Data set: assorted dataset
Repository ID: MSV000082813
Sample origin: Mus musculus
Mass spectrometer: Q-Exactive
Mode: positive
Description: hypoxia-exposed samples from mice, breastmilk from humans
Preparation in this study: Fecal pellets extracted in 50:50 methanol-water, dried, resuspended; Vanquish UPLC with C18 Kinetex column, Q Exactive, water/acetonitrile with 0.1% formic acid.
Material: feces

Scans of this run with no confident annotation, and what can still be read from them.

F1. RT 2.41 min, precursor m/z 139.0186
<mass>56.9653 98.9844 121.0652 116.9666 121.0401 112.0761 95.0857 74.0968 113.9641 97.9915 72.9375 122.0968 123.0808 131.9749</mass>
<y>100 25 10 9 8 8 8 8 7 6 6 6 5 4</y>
Likely inorganic or metal-containing ion. A better scan would help confirm this. (p = 0.75)

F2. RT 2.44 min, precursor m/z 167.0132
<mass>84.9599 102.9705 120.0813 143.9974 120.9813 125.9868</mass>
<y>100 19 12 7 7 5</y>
Reads as calcium adduct ion (CaC5H7N2O2+). (p = 0.86)

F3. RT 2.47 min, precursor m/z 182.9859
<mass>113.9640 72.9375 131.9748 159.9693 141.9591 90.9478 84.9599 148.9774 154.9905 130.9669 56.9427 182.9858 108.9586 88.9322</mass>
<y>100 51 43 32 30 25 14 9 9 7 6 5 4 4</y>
Likely inorganic or metal-containing ion. (p = 0.80)

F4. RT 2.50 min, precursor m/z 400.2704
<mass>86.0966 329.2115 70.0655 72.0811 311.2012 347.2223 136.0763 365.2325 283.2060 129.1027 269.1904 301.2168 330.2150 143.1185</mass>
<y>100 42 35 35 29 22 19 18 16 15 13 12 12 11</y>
Tentative formulas, best first: C21H38NO6+ (score 0.77, explains 77%). Under C21H38NO6+: assigned ions: 365.2325 C21H33O5+, 347.2223 C21H31O4+, 329.2115 C21H29O3+, 311.2012 C21H27O2+, 301.2168 C20H29O2+, 283.2060 C20H27O+, 269.1904 C19H25O+.

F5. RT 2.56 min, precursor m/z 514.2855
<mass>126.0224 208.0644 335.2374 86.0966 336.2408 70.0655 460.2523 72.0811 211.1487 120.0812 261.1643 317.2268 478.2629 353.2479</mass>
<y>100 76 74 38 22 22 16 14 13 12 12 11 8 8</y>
<assignment>"C2H8NO3S+" "C7H14NO4S+" "C24H31O+ (C2H13NO6S lost)" "C5H12N+" "" "C4H8N+" "C26H38NO4S+ (3 H2O lost)" "C4H10N+" "C16H19+" "C8H10N+" "C20H21+" "C24H29+ (C2H15NO7S lost)" "C26H40NO5S+ (2 H2O lost)" "C24H33O2+ (C2H11NO5S lost)"</assignment>
Ion formula C26H44NO7S+; adduct and structure open. Class: Steroids and steroid derivatives. A better scan would help confirm this. (p = 0.92)

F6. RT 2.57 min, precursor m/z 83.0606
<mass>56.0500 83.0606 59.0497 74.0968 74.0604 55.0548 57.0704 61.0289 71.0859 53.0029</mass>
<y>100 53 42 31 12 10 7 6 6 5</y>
<assignment>"C3H6N+ (HCN lost)" "precursor" "" "" "" "" "" "" "" ""</assignment>
Tentatively Fomepizole, Cc1cn[nH]c1 (C4H6N2, [M+H]+). Class: Azoles. (p = 0.63).
Ranked candidates for C4H6N2 [M+H]+: 0.63 Fomepizole, Cc1cn[nH]c1 | 0.06 4-methylimidazole, Cc1cnc[nH]1 | 0.31 something else

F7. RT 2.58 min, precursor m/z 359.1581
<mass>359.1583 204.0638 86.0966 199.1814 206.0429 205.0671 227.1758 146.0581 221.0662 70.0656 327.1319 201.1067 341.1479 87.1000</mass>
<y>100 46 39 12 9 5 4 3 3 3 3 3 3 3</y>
<assignment>"precursor" "C9H11NNaO3+ (C8H13NO2 lost)" "C5H12N+" "" "C8H9NNaO4+ (C9H15NO lost)" "" "" "C7H9NNaO+" "" "C4H8N+" "C16H20N2NaO4+ (CH4O lost)" "" "C17H22N2NaO4+ (H2O lost)" ""</assignment>
C17H24N2NaO5+; most likely C17H24N2O5 as [M+Na]+. No structure assigned. (p = 0.78)

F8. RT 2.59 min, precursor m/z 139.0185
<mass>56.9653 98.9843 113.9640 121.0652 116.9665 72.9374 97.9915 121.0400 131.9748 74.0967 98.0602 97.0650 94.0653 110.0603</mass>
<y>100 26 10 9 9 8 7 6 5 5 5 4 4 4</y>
Likely inorganic or metal-containing ion. A better scan would help confirm this. (p = 0.78)

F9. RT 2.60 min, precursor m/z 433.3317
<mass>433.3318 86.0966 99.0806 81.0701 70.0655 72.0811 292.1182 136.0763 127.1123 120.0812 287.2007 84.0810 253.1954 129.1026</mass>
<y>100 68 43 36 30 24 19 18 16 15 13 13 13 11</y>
Low-mass fragments fit 136.0763 C8H10NO+, 129.1026 C6H13N2O+, 127.1123 C8H15O+, 120.0812 C8H10N+, 99.0806 C6H11O+, 86.0966 C5H12N+, 84.0810 C5H10N+, 81.0701 C6H9+, 72.0811 C4H10N+, 70.0655 C4H8N+. Possible markers: 136.0763 (tyrosine immonium), 120.0812 (phenylalanine immonium), 86.0966 (leucine or isoleucine immonium).

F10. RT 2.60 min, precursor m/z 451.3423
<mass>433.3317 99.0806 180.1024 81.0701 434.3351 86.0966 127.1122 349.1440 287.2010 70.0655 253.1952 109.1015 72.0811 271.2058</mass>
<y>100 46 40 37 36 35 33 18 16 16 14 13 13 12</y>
Precursor loses H2O to 433.3317. Low-mass fragments fit 127.1122 C8H15O+, 109.1015 C8H13+, 99.0806 C6H11O+, 86.0966 C5H12N+, 81.0701 C6H9+, 72.0811 C4H10N+, 70.0655 C4H8N+. Possible markers: 86.0966 (leucine or isoleucine immonium), 70.0655 (proline immonium).

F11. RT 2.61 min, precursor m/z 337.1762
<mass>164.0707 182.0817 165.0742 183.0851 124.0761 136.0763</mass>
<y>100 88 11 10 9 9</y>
<assignment>"C9H10NO2+ (C8H15NO3 lost)" "C9H12NO3+ (C8H13NO2 lost)" "" "" "C7H10NO+" "C8H10NO+"</assignment>
C17H25N2O5+; most likely C17H24N2O5 as [M+H]+. No structure assigned. This ion alone may not settle the call. (p = 0.73)

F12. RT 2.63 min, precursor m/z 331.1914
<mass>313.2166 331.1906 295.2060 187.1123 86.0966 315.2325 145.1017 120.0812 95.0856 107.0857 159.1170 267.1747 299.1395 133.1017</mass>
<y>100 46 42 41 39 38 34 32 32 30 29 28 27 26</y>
Precursor loses CH2O2 + H2O to 267.1747. Low-mass fragments fit 159.1170 C12H15+, 145.1017 C11H13+, 133.1017 C10H13+, 120.0812 C8H10N+, 107.0857 C8H11+, 95.0856 C7H11+, 86.0966 C5H12N+. Possible markers: 120.0812 (phenylalanine immonium), 86.0966 (leucine or isoleucine immonium).

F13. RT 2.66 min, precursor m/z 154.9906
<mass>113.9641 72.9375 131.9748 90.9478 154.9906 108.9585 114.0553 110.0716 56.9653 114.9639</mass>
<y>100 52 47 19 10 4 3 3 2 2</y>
Likely inorganic or metal-containing ion. (p = 0.80)

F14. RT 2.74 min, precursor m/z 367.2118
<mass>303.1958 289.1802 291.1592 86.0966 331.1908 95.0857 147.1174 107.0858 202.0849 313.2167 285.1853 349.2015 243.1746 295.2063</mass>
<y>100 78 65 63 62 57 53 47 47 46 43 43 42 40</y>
Precursor loses H2O to 349.2015, 2 H2O to 331.1908, CH2O2 + H2O to 303.1958. Low-mass fragments fit 147.1174 C11H15+, 107.0858 C8H11+, 95.0857 C7H11+, 86.0966 C5H12N+. Possible markers: 86.0966 (leucine or isoleucine immonium).

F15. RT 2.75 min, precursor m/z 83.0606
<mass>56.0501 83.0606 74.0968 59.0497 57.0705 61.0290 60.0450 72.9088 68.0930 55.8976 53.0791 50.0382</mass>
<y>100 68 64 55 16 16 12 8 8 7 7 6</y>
Tentatively Fomepizole, Cc1cn[nH]c1 (C4H6N2, [M+H]+).

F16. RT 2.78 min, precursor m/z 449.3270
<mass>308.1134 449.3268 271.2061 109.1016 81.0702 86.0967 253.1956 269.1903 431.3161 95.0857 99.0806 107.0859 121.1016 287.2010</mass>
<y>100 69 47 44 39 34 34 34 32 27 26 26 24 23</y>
Precursor loses H2O to 431.3161. Low-mass fragments fit 121.1016 C9H13+, 109.1016 C8H13+, 107.0859 C8H11+, 99.0806 C6H11O+, 95.0857 C7H11+, 86.0967 C5H12N+, 81.0702 C6H9+. Possible markers: 86.0967 (leucine or isoleucine immonium).

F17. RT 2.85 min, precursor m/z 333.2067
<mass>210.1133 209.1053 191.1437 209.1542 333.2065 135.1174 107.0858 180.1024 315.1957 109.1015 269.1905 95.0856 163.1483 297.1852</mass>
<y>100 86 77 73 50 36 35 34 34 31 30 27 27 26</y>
<assignment>"" "" "C13H19O+ (C7H10O3 lost)" "C13H21O2+ (C7H8O2 lost)" "precursor" "C10H15+ (C10H14O4 lost)" "C8H11+" "" "C20H27O3+ (H2O lost)" "C8H13+" "C19H25O+ (CH2O2 + H2O lost)" "C7H11+" "C12H19+ (C8H10O4 lost)" "C20H25O2+ (2 H2O lost)"</assignment>
Ion formula C20H29O4+; adduct and structure open. (p = 1.00)

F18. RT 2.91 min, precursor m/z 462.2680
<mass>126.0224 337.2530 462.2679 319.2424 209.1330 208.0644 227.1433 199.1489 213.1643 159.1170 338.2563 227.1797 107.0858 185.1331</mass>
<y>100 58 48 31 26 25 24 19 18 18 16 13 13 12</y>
<assignment>"C2H8NO3S+" "C24H33O+ (C2H7NO3S lost)" "precursor" "C24H31+ (C2H9NO4S lost)" "C16H17+" "C7H14NO4S+" "C16H19O+" "C15H19+" "C16H21+" "C12H15+" "" "C17H23+" "C8H11+" "C14H17+"</assignment>
Ion formula probably C26H40NO4S+. (p = 0.64)

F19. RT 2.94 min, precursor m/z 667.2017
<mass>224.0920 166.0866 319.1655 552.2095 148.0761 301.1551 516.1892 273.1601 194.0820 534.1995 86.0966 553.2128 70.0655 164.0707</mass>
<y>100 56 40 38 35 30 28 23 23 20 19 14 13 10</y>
Low-mass fragments fit 86.0966 C5H12N+, 70.0655 C4H8N+. Possible markers: 86.0966 (leucine or isoleucine immonium).

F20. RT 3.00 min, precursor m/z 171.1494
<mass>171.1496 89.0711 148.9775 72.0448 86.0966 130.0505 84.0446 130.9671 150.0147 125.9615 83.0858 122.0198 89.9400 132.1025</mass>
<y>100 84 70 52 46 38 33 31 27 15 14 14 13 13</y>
Ion formula C9H19N2O+; adduct and structure open. A better scan would help confirm this.

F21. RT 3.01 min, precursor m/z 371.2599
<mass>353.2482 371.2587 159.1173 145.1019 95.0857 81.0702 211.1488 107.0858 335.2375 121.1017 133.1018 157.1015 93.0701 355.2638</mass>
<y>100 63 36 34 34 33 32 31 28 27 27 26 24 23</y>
Low-mass fragments fit 159.1173 C12H15+, 157.1015 C12H13+, 145.1019 C11H13+, 133.1018 C10H13+, 121.1017 C9H13+, 107.0858 C8H11+, 95.0857 C7H11+, 93.0701 C7H9+, 81.0702 C6H9+.

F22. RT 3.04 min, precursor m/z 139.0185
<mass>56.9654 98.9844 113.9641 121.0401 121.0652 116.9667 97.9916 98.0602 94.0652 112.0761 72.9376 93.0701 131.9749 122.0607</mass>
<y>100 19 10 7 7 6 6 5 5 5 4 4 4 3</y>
Likely inorganic or metal-containing ion. A better scan would help confirm this. (p = 0.78)

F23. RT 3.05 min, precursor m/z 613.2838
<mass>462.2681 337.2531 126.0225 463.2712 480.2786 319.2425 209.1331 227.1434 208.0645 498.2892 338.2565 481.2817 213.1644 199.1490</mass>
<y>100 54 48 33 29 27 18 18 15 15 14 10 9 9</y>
<assignment>"" "" "C2H8NO3S+" "" "" "" "" "C16H19O+" "C7H14NO4S+" "" "" "" "C16H21+" "C15H19+"</assignment>
Ion formula C26H49N2O10S2+; adduct and structure open. Class: Steroids and steroid derivatives. (p = 0.99)

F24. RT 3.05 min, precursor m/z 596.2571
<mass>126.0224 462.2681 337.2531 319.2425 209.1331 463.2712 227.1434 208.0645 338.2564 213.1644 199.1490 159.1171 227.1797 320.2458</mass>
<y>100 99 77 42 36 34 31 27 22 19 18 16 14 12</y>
<assignment>"C2H8NO3S+" "" "C24H33O+" "C24H31+" "C16H17+" "" "C16H19O+" "C7H14NO4S+" "" "C16H21+" "C15H19+" "C12H15+" "C17H23+" ""</assignment>
Tentatively 3-Sulfocholyltaurine, CC(CCC(=O)NCCS(=O)(=O)O)C1CCC2C3C(O)CC4CC(OS(=O)(=O)O)CCC4(C)C3CC(O)C12C or a related isomer (C26H45NO10S2, [M+H]+). Class: Steroids and steroid derivatives. (p = 0.52).
Ranked candidates for C26H45NO10S2 [M+H]+: 0.40 3-Sulfocholyltaurine, CC(CCC(=O)NCCS(=O)(=O)O)C1CCC2C3C(O)CC4CC(OS(=O)(=O)O)CCC4(C)C3CC(O)C12C | 0.13 CC(CCC(=O)NCCS(=O)(=O)O)C1CCC2C3C(OS(=O)(=O)O)CC4CC(O)CCC4(C)C3CC(O)C12C | 0.06 CC(CCC(=O)NCCS(=O)(=O)O)C1CCC2C3C(OS(=O)(=O)O)C(O)C4CC(O)CCC4(C)C3CCC12C | 0.41 something else

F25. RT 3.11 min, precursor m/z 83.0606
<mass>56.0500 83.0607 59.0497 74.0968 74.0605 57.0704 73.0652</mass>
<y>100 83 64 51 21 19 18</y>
Tentatively Fomepizole, Cc1cn[nH]c1 (C4H6N2, [M+H]+).

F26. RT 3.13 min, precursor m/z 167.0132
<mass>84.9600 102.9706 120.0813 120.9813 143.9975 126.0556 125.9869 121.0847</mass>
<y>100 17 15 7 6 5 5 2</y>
Reads as calcium adduct ion (CaC5H7N2O2+). A better scan would help confirm this. (p = 0.84)

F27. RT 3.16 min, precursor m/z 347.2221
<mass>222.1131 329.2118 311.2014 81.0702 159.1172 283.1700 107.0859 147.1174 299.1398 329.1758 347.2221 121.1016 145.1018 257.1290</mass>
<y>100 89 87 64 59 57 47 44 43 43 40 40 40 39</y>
<assignment>"" "C21H29O3+ (H2O lost)" "C21H27O2+ (2 H2O lost)" "C6H9+" "C12H15+ (C9H16O4 lost)" "C19H23O2+ (C2H8O2 lost)" "C8H11+" "C11H15+" "" "" "precursor" "C9H13+" "C11H13+" ""</assignment>
C21H31O4+; most likely C21H30O4 as [M+H]+. No structure assigned. (p = 0.82).
Ranked candidates: 0.10 CC12CCC(O)CC1=CCC1C2CCC2(C)C1CC1OC12C(=O)CO as [M+H]+ | 0.08 CC12CCC(O)CC1=CCC1C2CCC2(C)C3C4COC12OC3CO4 as [M+H]+ | 0.08 CC1OC(=O)C23CCC4C(CC=C5CC(O)CCC54C)C2(O)CCC13 as [M+H]+ | 0.05 Tetrahydrocortisone, CC12CCC(O)CC1CCC1C2C(=O)CC2(C)C1CCC2(O)C(=O)CO as [M+H-H2O]+ | 0.69 something else

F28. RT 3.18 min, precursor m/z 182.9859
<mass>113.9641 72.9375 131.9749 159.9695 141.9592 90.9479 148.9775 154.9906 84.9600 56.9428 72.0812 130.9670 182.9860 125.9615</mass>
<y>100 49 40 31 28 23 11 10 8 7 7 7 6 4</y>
Likely inorganic or metal-containing ion. (p = 0.80)

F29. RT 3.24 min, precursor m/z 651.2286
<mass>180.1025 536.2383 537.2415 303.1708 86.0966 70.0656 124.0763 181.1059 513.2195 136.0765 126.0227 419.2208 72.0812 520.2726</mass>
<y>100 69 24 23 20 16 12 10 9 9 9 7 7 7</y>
Low-mass fragments fit 136.0765 C8H10NO+, 124.0763 C7H10NO+, 86.0966 C5H12N+, 72.0812 C4H10N+, 70.0656 C4H8N+. Possible markers: 86.0966 (leucine or isoleucine immonium), 70.0656 (proline immonium).
